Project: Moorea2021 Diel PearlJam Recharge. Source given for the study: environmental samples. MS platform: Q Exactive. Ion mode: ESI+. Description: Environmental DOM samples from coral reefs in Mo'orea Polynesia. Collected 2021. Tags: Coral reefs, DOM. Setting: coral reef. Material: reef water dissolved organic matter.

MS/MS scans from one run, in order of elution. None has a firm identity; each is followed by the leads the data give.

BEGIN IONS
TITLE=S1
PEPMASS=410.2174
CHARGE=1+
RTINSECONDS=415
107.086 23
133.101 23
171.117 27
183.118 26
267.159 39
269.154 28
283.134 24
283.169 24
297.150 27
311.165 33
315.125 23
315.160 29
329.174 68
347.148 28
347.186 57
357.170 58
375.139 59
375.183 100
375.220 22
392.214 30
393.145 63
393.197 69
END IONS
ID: Fragments with one fitting formula: 171.117 C13H15+, 133.101 C10H13+, 107.086 C8H11+.

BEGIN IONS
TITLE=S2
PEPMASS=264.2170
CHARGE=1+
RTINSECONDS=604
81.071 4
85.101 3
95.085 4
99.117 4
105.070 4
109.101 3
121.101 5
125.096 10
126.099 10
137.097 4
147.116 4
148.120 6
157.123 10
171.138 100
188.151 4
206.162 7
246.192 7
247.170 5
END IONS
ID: Best ion formula, uncertain: C13H30NO4+. (p = 0.55).
Peak assignments: 171.138 = C10H19O2+ (loss of C3H11NO2) | 125.096 = C8H13O+ (loss of C5H17NO3) | 121.101 = C9H13+ (loss of C4H17NO4) | 81.071 = C6H9+ (loss of C7H21NO4)
Ranked candidates for C13H26O4 [M+NH4]+: 2-(2-methoxyethoxy)ethyl octanoate, CCCCCCCC(=O)OCCOCCOC (0.14) | none of these (0.86)

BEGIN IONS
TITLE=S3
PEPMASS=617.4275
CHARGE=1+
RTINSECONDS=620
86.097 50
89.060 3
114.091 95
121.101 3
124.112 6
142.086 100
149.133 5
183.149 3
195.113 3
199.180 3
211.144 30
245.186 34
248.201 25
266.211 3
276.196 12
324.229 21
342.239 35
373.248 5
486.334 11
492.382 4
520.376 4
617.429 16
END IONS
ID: Ion C34H57N4O6+, likely [M+H]+ of C34H56N4O6; structure open. (p = 0.80).
Peak assignments: 617.429 = C34H57N4O6+ precursor | 486.334 = C28H44N3O4+ (loss of C6H13NO2) | 373.248 = C22H33N2O3+ | 342.239 = C17H32N3O4+ | 324.229 = C17H30N3O3+ | 276.196 = C17H26NO2+ | 248.201 = C16H26NO+ | 245.186 = C12H25N2O3+ | 211.144 = C11H19N2O2+ | 149.133 = C11H17+ | 142.086 = C7H12NO2+ | 124.112 = C8H14N+ | 114.091 = C6H12NO+ | 86.097 = C5H12N+
